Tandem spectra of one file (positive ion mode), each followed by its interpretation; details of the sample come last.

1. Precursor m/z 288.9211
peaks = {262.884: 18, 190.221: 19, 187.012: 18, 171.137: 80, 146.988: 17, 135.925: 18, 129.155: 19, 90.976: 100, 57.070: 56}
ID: No confident match or formula. RT 10.5 min. Energy setting: 35.

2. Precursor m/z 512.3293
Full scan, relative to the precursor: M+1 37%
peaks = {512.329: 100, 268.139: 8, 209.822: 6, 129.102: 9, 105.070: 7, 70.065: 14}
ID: Ion formula probably C38H42N+. May be an in-source fragment. RT 10.5 min. Energy setting: 35.

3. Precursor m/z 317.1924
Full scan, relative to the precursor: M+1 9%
peaks = {317.192: (100, "C12H25N6O4+ precursor"), 300.166: (16, "C12H22N5O4+ (loss of NH3)"), 282.154: (11, "C12H20N5O3+ (loss of H2O + NH3)"), 248.899: 18, 183.010: 10, 174.900: 12, 172.107: (61, "C7H14N3O2+"), 130.086: (29, "C6H12NO2+"), 101.070: (33, "C4H9N2O+"), 70.065: (35, "C4H8N+")}
ID: Likely formula C12H24N6O4 ([M+H]+, ion C12H25N6O4+). A better scan would help confirm this. Confidence 0.74. RT 10.5 min. Energy setting: 35.

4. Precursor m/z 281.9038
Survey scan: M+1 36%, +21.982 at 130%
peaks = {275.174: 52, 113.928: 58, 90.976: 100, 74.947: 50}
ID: Likely inorganic or metal-containing ion. Confidence 0.65. RT 10.5 min. Energy setting: 35.

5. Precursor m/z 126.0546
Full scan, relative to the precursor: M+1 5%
peaks = {126.054: (100, "C6H8NO2+ precursor"), 120.980: 4, 108.044: (6, "C6H6NO+ (loss of H2O)"), 102.970: 8, 98.060: (2, "C5H8NO+ (loss of CO)"), 84.959: 21, 81.033: (6, "C5H5O+ (loss of CH3NO)"), 80.049: (6, "C5H6N+ (loss of CH2O2)"), 71.012: (6, "C3H3O2+ (loss of C3H5N)"), 70.065: (4, "C4H8N+ (loss of C2O2)"), 68.997: (3, "C3HO2+ (loss of C3H7N)"), 57.033: (2, "C3H5O+ (loss of C3H3NO)"), 56.964: 17, 56.049: (5, "C3H6N+ (loss of C3H2O2)"), 55.054: (3, "C4H7+ (loss of C2HNO2)"), 55.018: (2, "C3H3O+ (loss of C3H5NO)"), 54.033: (3, "C3H4N+ (loss of C3H4O2)"), 53.038: (8, "C4H5+ (loss of C2H3NO2)")}
ID: Likely formula C6H7NO2 ([M+H]+, ion C6H8NO2+). Confidence 0.80. RT 10.5 min. Energy setting: 35.
Chance of each structure for C6H7NO2 [M+H]+: 7-methyl-4H-1,4-oxazepin-5-one, CC1=CC(=O)NC=CO1: 9%; 2-methyl-4H-1,4-oxazepin-5-one, CC1=CNC(=O)C=CO1: 6%; Cc1occc(=O)c1N (in silico): 4%; 2-methyl-1,4-oxazepin-6-ol, CC1=CN=CC(O)=CO1: 3%; Cc1c(N)occc1=O (in silico): 3%; none of these: 75%

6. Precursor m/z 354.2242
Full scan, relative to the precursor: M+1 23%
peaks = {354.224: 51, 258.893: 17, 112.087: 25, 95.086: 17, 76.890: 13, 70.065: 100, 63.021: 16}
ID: Tentative formulas, best first: C23H32NS+ 0.20. RT 10.5 min. Energy setting: 35.

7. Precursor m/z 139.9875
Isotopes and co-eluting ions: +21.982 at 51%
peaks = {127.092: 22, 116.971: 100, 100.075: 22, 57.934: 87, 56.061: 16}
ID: Likely inorganic or metal-containing ion. A better scan would help confirm this. Confidence 0.78. RT 10.5 min. Energy setting: 35.

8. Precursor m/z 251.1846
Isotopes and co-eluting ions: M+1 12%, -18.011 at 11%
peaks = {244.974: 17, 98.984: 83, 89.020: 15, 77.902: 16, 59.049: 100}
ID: Ion formula probably C12H27O5+. Some main peaks are unassigned, so the spectrum may be mixed. RT 10.5 min. Energy setting: 35.

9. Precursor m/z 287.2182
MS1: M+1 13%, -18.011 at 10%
peaks = {287.218: (100, "C12H27N6O2+ precursor"), 270.877: 8, 253.165: 13, 239.150: 21, 171.123: (20, "C7H15N4O+"), 156.184: 9, 129.102: (18, "C6H13N2O+"), 128.118: (11, "C6H14N3+"), 115.086: (15, "C5H11N2O+"), 86.096: (16, "C5H12N+"), 72.080: (45, "C4H10N+"), 70.065: (39, "C4H8N+")}
ID: Likely formula C12H26N6O2 ([M+H]+, ion C12H27N6O2+). Likely class: Carboxylic acids and derivatives. A better scan would help confirm this. Confidence 0.80. RT 10.5 min. Energy setting: 35.
Chance of each structure for C12H26N6O2 [M+H]+: CC(C)C(NC(=O)CN)C(=O)NCCCCN=C(N)N (in silico): 14%; none of these: 86%

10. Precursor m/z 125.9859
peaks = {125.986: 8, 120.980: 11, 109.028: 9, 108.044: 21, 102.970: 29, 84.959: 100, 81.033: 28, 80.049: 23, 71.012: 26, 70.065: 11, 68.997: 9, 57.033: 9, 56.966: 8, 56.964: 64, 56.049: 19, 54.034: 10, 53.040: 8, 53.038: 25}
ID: Probably not a sample metabolite as such: calcium adduct ion, CaC3H4NO2+. Confidence 0.65. The spectrum may be mixed. RT 10.5 min. Energy setting: 35.

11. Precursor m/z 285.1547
peaks = {261.115: 22, 227.150: (23, "C10H19N4O2+ (loss of C2H2O2)"), 223.074: 28, 120.912: 21, 88.075: (44, "C4H10NO+"), 70.065: (100, "C4H8N+")}
ID: Likely formula C12H20N4O4 ([M+H]+, ion C12H21N4O4+). Likely class: Carboxylic acids and derivatives. A better scan would help confirm this. Confidence 0.93. The spectrum may be mixed. RT 10.5 min. Energy setting: 35.
Chance of each structure for C12H20N4O4 [M+H]+: NCC(=O)N1CCCC1C(=O)N1CC(O)CC1C(N)=O (in silico): 13%; none of these: 87%

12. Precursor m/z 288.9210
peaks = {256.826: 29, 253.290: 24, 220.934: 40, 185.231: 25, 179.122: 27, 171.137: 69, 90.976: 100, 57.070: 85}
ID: No confident match or formula. RT 10.5 min. Energy setting: 35.

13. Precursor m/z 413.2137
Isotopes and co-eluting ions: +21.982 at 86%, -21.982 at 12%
peaks = {413.213: (100, "C17H29N6O6+ precursor"), 285.154: (41, "C12H21N4O4+"), 243.144: (57, "C10H19N4O3+"), 171.076: (60, "C7H11N2O3+"), 160.174: 35, 143.881: 34, 143.081: (35, "C6H11N2O2+"), 106.973: 37, 106.926: 32, 86.060: (36, "C4H8NO+"), 70.065: (41, "C4H8N+")}
ID: Ion formula probably C17H29N6O6+. A better scan would help confirm this. Confidence 0.79. RT 10.6 min. Energy setting: 35.
Chance of each structure for C17H28N6O6 [M+H]+: CC(=O)NCC(=O)NC(C)C(=O)NC(CCC(N)=O)C(=O)N1CCCC1C(N)=O (in silico): 10%; CC(=O)NC(CCC(N)=O)C(=O)N1CCCC1C(=O)NC(CCC(N)=O)C(N)=O (in silico): 3%; none of these: 87%

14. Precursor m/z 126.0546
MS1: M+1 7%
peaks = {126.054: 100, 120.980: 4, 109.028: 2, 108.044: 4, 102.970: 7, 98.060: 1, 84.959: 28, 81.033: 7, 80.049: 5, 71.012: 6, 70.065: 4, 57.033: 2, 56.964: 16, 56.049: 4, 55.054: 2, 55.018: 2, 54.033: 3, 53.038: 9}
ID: Likely formula C6H7NO2 ([M+H]+, ion C6H8NO2+). RT 10.6 min. Energy setting: 35.

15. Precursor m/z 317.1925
peaks = {317.192: (100, "C12H25N6O4+ precursor"), 252.005: 10, 248.900: 26, 229.128: (13, "C9H17N4O3+ (loss of C3H8N2O)"), 211.119: (18, "C9H15N4O2+"), 178.138: 9, 172.107: (37, "C7H14N3O2+"), 151.114: 11, 130.086: (18, "C6H12NO2+"), 125.114: 11, 112.086: (13, "C5H10N3+"), 101.071: (28, "C4H9N2O+"), 70.065: (42, "C4H8N+")}
ID: Likely formula C12H24N6O4 ([M+H]+, ion C12H25N6O4+). A better scan would help confirm this. Confidence 0.74. RT 10.6 min. Energy setting: 35.

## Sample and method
Organism or sample type: Homo sapiens
MS platform: Obitrap ID-X Tribrid
Run details: decomposition stage: Skeletonised; clinical group: deceased body donor; time: 834 days post-mortem; material: tibial bone; method: HILIC, positive ESI, metabolomics
Data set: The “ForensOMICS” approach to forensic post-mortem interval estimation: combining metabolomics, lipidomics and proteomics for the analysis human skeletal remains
